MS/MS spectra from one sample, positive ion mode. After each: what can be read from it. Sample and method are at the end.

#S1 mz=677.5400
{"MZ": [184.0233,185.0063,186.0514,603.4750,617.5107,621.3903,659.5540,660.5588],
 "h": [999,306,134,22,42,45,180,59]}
Tentative composition C43H74NaO4+. Another ion of the same compound would help confirm this. Some main peaks are unassigned, so the spectrum may be mixed. It comes off at 32.2 min.

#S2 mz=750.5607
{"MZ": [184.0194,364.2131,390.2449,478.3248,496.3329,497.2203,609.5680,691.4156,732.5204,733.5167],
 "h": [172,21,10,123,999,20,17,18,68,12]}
Tentative composition C40H81NO9P+. A better scan would help confirm this. Some main peaks are unassigned, so the spectrum may be mixed. It comes off at 31.9 min.

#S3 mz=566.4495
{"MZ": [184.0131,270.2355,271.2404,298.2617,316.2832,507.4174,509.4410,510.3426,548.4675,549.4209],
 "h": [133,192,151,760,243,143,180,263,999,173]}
The ion is C30H65NO6P+. A better scan would help confirm this. It comes off at 31.4 min.

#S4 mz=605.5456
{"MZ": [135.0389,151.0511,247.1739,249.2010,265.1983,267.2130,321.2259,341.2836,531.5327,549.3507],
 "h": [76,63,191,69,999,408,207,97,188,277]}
Tentative composition C39H73O4+. A better scan would help confirm this. It comes off at 32.3 min.

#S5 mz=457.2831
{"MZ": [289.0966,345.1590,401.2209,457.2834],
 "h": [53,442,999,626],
 "assignment": ["C16H18O3P+","C20H26O3P+","C24H34O3P+ (loss of C4H8)","C28H42O3P+ (precursor)"]}
Ion C28H42O3P+, likely [M+H]+ of C28H41O3P; structure open. It comes off at 31.8 min.
Chance of each structure for C28H41O3P [M+H]+: CC(C)(C)c1cc(C(C)(C)C)c2op(O)oc3c(C(C)(C)C)cc(C(C)(C)C)cc3c2c1, p=0.27; other, p=0.73

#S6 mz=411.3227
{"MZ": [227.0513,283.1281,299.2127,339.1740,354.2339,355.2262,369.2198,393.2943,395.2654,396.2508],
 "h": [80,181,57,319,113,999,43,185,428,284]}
Tentative composition C28H43O2+. A better scan would help confirm this. Some main peaks are unassigned, so the spectrum may be mixed. It comes off at 31.8 min.

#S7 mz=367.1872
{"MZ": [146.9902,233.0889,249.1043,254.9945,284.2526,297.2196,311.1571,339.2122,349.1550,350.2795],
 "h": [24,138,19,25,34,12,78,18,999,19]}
The ion is C23H27O4+. A better scan would help confirm this. Some main peaks are unassigned, so the spectrum may be mixed. It comes off at 31.2 min.

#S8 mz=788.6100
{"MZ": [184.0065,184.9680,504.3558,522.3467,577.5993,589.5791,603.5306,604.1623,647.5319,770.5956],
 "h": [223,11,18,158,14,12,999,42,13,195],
 "assignment": ["","","","","","","C39H71O4+","","",""]}
A weak lead: PA 41:2, C44H83O8P, [M+NH4]+. It comes off at 31.6 min.

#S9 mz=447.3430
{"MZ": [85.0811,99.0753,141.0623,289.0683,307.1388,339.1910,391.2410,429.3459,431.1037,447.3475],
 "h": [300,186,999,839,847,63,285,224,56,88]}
Tentative composition C28H47O4+. Some main peaks are unassigned, so the spectrum may be mixed. It comes off at 31.4 min.

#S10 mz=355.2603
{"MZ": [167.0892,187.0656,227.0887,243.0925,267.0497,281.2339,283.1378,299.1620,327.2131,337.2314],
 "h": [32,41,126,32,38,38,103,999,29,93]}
Tentative composition C24H35O2+. A better scan would help confirm this. Some main peaks are unassigned, so the spectrum may be mixed. It comes off at 31.7 min.

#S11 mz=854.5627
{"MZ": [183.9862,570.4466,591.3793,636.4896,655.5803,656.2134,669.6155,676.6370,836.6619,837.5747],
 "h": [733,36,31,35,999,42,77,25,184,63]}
Tentative composition C50H81NO8P+. A better scan would help confirm this. It comes off at 32.0 min.

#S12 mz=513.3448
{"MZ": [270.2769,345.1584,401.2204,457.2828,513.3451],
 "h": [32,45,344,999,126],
 "assignment": ["","C20H26O3P+","C24H34O3P+","C28H42O3P+ (loss of C4H8)","C32H50O3P+ (precursor)"]}
Tentative composition C32H50O3P+. It comes off at 31.7 min.
Chance of each structure for C32H49O3P [M+H]+: CC(C)COp1oc2c(C(C)(C)C)cc(C(C)(C)C)cc2c2cc(C(C)(C)C)cc(C(C)(C)C)c2o1, p=0.12; CCCCOp1oc2c(C(C)(C)C)cc(C(C)(C)C)cc2c2cc(C(C)(C)C)cc(C(C)(C)C)c2o1 (in silico), p=0.08; CC(C)COp1oc2c(CC(C)C)cc(CC(C)C)cc2c2cc(CC(C)C)cc(CC(C)C)c2o1, p=0.04; other, p=0.76

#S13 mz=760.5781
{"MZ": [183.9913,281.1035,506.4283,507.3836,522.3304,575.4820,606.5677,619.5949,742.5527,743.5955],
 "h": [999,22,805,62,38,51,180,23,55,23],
 "assignment": ["C7H5O4P+•","","C28H61NO4P+","","","","","","",""]}
Ion C42H83NO8P+, likely [M+H]+ of C42H82NO8P; structure open. A better scan would help confirm this. It comes off at 31.7 min.

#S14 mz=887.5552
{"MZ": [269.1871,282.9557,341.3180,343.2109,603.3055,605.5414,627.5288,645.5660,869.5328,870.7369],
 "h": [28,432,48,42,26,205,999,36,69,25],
 "assignment": ["","","C25H41+","","","","C41H71O4+","","",""]}
Ion C47H84O13P+, likely [M+H]+ of C47H83O13P; structure open. It comes off at 31.3 min.

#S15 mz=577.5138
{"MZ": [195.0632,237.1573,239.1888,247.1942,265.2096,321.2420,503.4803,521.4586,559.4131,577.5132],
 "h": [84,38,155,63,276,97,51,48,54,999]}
Tentative composition C37H69O4+. A better scan would help confirm this. It comes off at 32.1 min.

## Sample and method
Species: Homo sapiens
Acquired on: LTQ Orbitrap Velos
Preparation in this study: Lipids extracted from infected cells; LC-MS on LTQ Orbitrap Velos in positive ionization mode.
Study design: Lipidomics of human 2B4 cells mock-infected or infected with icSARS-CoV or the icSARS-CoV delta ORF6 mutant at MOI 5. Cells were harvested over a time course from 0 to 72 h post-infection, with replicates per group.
Strain: 2B4
Time: 12 h post-infection
Dose: MOI 5
Treatment: mock infection
Material: cells
Method: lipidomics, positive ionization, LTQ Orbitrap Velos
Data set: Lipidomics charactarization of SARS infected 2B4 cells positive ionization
